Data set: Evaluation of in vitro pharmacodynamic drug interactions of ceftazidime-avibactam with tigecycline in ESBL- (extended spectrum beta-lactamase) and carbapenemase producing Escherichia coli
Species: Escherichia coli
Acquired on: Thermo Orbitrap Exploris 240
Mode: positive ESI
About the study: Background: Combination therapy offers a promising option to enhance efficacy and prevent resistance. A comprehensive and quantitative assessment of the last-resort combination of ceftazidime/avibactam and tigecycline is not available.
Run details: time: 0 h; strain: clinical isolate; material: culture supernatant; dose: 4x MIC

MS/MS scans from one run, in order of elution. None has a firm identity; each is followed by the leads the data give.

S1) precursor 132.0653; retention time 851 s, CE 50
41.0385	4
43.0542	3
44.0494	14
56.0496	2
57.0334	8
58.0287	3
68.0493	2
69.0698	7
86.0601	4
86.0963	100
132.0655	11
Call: The ion is C5H10NO3+. Some main peaks are unassigned, so the spectrum may be mixed. The spectrum may be mixed.

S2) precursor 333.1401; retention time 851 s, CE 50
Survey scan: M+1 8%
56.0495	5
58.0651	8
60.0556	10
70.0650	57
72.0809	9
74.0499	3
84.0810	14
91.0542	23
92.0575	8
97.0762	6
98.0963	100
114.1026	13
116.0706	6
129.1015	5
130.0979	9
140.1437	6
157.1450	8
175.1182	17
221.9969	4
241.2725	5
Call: Tentative formulas, best first: C12H21N4O7+ (84% of fragment height). The first would be C12H20N4O7 as [M+H]+. If C12H21N4O7+: assigned ions: 175.1182 C6H15N4O2+, 157.1450 C7H17N4+, 140.1437 C9H18N+, 130.0979 C5H12N3O+, 129.1015 C6H13N2O+, 116.0706 C5H10NO2+, 114.1026 C5H12N3+, 98.0963 C6H12N+, 97.0762 C5H9N2+, 91.0542 C7H7+, 84.0810 C5H10N+, 72.0809 C4H10N+, 70.0650 C4H8N+, 58.0651 C3H8N+, 56.0495 C3H6N+. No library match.

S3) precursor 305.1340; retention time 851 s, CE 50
60.0555	37
70.0650	100	C4H8N+
71.0683	46
72.0807	10	C4H10N+
84.0443	79	C4H6NO+
84.0807	34	C5H10N+
85.0476	30
91.0542	9	C7H7+
102.0549	22	C4H8NO2+
103.0583	10
112.0871	9
115.0863	9	C5H11N2O+
116.0705	36	C5H10NO2+
117.0742	23
131.1009	7
158.0919	13
159.0965	9
175.1186	34
176.1223	35
228.1069	12	C7H18NO7+
270.1298	9
288.1390	9
Call: Best ion formula, uncertain: C12H21N2O7+. The spectrum may be mixed.

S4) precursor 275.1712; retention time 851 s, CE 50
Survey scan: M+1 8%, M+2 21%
56.0496	2
70.0651	3
84.0807	100	C5H10N+
98.0963	3
101.1072	3
129.1021	39	C6H13N2O+
141.1019	2
Call: Tentatively Lys-Gln, NCCCCC(N)C(=O)NC(CCC(N)=O)C(=O)O or a related isomer (C11H22N4O4, [M+H]+).
Structure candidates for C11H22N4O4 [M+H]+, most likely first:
Lys-Gln, NCCCCC(N)C(=O)NC(CCC(N)=O)C(=O)O, p=60%
none of these, p=40%

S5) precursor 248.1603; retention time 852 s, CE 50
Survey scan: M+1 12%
56.0494	10	C3H6N+
57.0334	2
70.0653	2
74.0599	35	C3H8NO+
84.0444	3
84.0807	100	C5H10N+
101.1072	4
129.1021	22	C6H13N2O+
130.0861	27	C6H12NO2+
147.1128	17	C6H15N2O2+
187.1072	2
248.1607	5	precursor
Call: [M+H]+ of C10H21N3O4; probably Thr-Lys, CC(O)C(N)C(=O)NC(CCCCN)C(=O)O or a near isomer.
Structure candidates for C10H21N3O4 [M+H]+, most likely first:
Thr-Lys, CC(O)C(N)C(=O)NC(CCCCN)C(=O)O, p=73%
none of these, p=27%

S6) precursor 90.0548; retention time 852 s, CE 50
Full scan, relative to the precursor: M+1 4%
44.0494	100	C2H6N+
72.0807	3
90.0550	4	precursor
Call: Ion C3H8NO2+, likely [M+H]+ of C3H7NO2; structure open.
Structure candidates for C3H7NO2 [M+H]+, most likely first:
Sarcosine, CNCC(=O)O, p=37%
none of these, p=63%

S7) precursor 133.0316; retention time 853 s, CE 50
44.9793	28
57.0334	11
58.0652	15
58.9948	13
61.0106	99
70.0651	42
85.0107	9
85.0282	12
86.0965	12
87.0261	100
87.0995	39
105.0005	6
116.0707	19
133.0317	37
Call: Neutral losses: CH2O2 to 87.0261. Small ions: 85.0282 C4H5O2+, 57.0334 C3H5O+. No formula scored well. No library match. The spectrum may be mixed.

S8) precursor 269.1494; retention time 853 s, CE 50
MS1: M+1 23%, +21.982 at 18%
67.0543	7	C5H7+
70.0651	9	C4H8N+
84.0440	5	C4H6NO+
84.0807	100	C5H10N+
86.0964	13	C5H12N+
94.0649	5	C6H8N+
94.8726	5
96.9429	5
110.0711	46
130.0865	11	C6H12NO2+
140.0710	21	C7H10NO2+
156.0772	24
224.1283	7	C12H18NO3+
269.1519	7	precursor
Call: Best ion formula, uncertain: C13H21N2O4+.

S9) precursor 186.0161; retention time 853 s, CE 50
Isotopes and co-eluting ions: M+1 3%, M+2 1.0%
70.0286	12	C3H4NO+
72.9611	2
84.0807	6
88.0392	100	C3H6NO2+
92.1145	2
129.1022	9
Call: Likely O-phosphoserine, NC(COP(=O)(O)O)C(=O)O (C3H8NO6P, [M+H]+).
Structure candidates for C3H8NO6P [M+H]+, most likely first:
O-phosphoserine, NC(COP(=O)(O)O)C(=O)O, p=84%
none of these, p=16%

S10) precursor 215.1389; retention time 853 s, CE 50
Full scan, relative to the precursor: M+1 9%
70.0650	100	C4H8N+
72.0807	3
116.0703	2
215.1388	3	precursor
Call: [M+H]+ of C10H18N2O3; probably H-Pro-Val-OH, CC(C)C(NC(=O)C1CCCN1)C(=O)O or a near isomer. Likely class: Carboxylic acids and derivatives.
Structure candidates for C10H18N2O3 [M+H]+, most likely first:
H-Pro-Val-OH, CC(C)C(NC(=O)C1CCCN1)C(=O)O, p=78%
none of these, p=22%

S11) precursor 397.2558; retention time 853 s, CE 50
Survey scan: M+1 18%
54.0218	4
77.9018	4
83.0605	8	C4H7N2+
84.0807	86	C5H10N+
86.0966	13	C5H12N+
94.8996	3
95.0604	9	C5H7N2+
101.1052	4
110.0713	100	C5H8N3+
129.1019	20	C6H13N2O+
152.1432	6	C10H18N+
156.0767	97	C6H10N3O2+
197.1655	6	C11H21N2O+
269.1622	5
371.4203	4
Call: Tentatively CC(C)CC(NC(=O)C(Cc1cnc[nH]1)NC(=O)C(N)CCCCN)C(=O)O or a related isomer (C18H32N6O4, [M+H]+).

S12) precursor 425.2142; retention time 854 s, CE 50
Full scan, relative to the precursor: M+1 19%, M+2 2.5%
56.9963	11	C2HO2+
60.0443	66	C2H6NO+
70.0650	100	C4H8N+
71.0686	21
91.8749	12
95.0603	16	C5H7N2+
110.0709	17	C5H8N3+
112.0765	11	C6H10NO+
112.0862	16	C5H10N3+
115.0863	14	C5H11N2O+
136.0753	18	C8H10NO+
260.1345	11	C9H18N5O4+
262.1522	41
263.1519	41	C15H21NO3+•
Call: Tentatively Ser-Arg-Tyr, NC(N)=NCCCC(NC(=O)C(N)CO)C(=O)NC(Cc1ccc(O)cc1)C(=O)O or a related isomer (C18H28N6O6, [M+H]+). Likely class: Polypeptides.
Structure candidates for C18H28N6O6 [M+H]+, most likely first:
Ser-Arg-Tyr, NC(N)=NCCCC(NC(=O)C(N)CO)C(=O)NC(Cc1ccc(O)cc1)C(=O)O, p=41%
none of these, p=59%

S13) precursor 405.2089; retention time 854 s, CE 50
60.0557	17
70.0652	100	C4H8N+
84.0443	18	C4H6NO+
84.0807	31	C5H10N+
112.0881	16
129.1019	17	C6H13N2O+
130.9227	18
175.1190	30	C6H15N4O2+
Call: Tentatively Arg-Thr-Glu, CC(O)C(NC(=O)C(N)CCCN=C(N)N)C(=O)NC(CCC(=O)O)C(=O)O or a related isomer (C15H28N6O7, [M+H]+).

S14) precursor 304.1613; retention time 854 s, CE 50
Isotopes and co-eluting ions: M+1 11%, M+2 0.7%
60.0556	21
70.0651	52	C4H8N+
71.0683	18
84.0446	34	C4H6NO+
84.0807	100	C5H10N+
85.0841	54
116.0706	12	C5H10NO2+
131.0902	19
158.0921	10	C6H12N3O2+
175.1197	23
Call: Best ion formula, uncertain: C11H22N5O5+.

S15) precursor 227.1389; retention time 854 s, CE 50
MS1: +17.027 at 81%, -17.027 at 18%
58.0652	70	C3H8N+
70.0649	90	C4H8N+
82.0649	73	C5H8N+
105.9799	41
113.0709	54	C5H9N2O+
153.1382	82	C9H17N2+
159.9626	36
181.1341	100	C10H17N2O+
208.1896	37
Call: Ion C11H19N2O3+, likely [M+H]+ of C11H18N2O3; structure open. Likely class: Carboxylic acids and derivatives.

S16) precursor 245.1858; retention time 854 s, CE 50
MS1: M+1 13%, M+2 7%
56.9143	2
64.0186	2
69.0698	10	C5H9+
70.0650	39	C4H8N+
84.0805	4	C5H10N+
86.0963	100	C5H12N+
98.0966	4
120.0808	4
Call: Tentatively H-Leu-Ile-OH, CCC(C)C(NC(=O)C(N)CC(C)C)C(=O)O or a related isomer (C12H24N2O3, [M+H]+). Likely class: Carboxylic acids and derivatives.

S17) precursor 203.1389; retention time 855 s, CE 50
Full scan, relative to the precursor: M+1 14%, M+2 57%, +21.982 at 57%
52.9020	29
84.0807	41	C5H10N+
86.0964	100	C5H12N+
132.1021	42	C6H14NO2+
Call: Tentatively Ala-Leu, CC(C)CC(NC(=O)C(C)N)C(=O)O or a related isomer (C9H18N2O3, [M+H]+). Likely class: Carboxylic acids and derivatives.
Structure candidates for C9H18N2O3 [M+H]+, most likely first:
Ala-Leu, CC(C)CC(NC(=O)C(C)N)C(=O)O, p=43%
Ala-Ile, CCC(C)C(NC(=O)C(C)N)C(=O)O, p=27%
H-Beta-Ala-Leu-OH, CC(C)CC(NC(=O)CCN)C(=O)O, p=5%
none of these, p=25%

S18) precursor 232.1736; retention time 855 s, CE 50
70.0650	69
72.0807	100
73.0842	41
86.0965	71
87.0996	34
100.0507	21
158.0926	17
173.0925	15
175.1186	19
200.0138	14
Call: Tentatively ValylIsoleucine, CCC(C)C(NC(=O)C(N)C(C)C)C(=O)O or a related isomer (C11H22N2O3, [M+H]+). Likely class: Carboxylic acids and derivatives. What was isolated is the M+1 isotope of that ion.

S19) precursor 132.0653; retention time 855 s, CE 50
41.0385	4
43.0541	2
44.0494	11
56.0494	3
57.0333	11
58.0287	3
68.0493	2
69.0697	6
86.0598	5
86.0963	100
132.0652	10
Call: The ion is C5H10NO3+. Some main peaks are unassigned, so the spectrum may be mixed. The spectrum may be mixed.

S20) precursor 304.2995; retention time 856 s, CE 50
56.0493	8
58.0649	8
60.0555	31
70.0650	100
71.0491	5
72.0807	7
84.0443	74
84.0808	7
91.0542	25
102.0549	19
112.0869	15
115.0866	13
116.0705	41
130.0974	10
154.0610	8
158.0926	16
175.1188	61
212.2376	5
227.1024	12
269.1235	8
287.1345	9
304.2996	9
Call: Tentatively Benzododecinium, CCCCCCCCCCCC[N+](C)(C)Cc1ccccc1 or a related isomer (C21H38N, [M]+). Some main peaks are unassigned, so the spectrum may be mixed. The spectrum may be mixed.

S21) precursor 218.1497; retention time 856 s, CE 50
56.0495	6	C3H6N+
57.0528	2
58.0649	6	C3H8N+
59.0685	4
67.0542	3
84.0806	100	C5H10N+
85.0839	48
129.1009	5
130.0861	10	C6H12NO2+
131.0902	3
147.1136	3
Call: The ion is C9H20N3O3+. Likely class: Carboxylic acids and derivatives. This scan alone may not settle the call. The spectrum may be mixed.

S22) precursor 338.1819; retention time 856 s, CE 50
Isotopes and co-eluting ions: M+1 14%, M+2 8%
60.0555	18
70.0650	100	C4H8N+
97.0753	3
98.0604	4
107.0490	6	C7H7O+
110.0603	3
112.0866	14	C5H10N3+
116.0704	5	C5H10NO2+
130.0969	4
136.0757	8	C8H10NO+
158.0926	5	C6H12N3O2+
160.0735	3
175.1185	22	C6H15N4O2+
202.0239	2
264.8004	2
278.1486	3
279.1345	3
281.0932	2
321.1565	13
338.1819	11	precursor
Call: Tentatively Arginyltyrosine, N=C(N)NCCCC(N)C(=O)NC(Cc1ccc(O)cc1)C(=O)O or a related isomer (C15H23N5O4, [M+H]+).
Structure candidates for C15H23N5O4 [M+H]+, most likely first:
Arginyltyrosine, N=C(N)NCCCC(N)C(=O)NC(Cc1ccc(O)cc1)C(=O)O, p=13%
Kyotorphin, N=C(N)NCCCC(NC(=O)C(N)Cc1ccc(O)cc1)C(=O)O, p=10%
none of these, p=77%
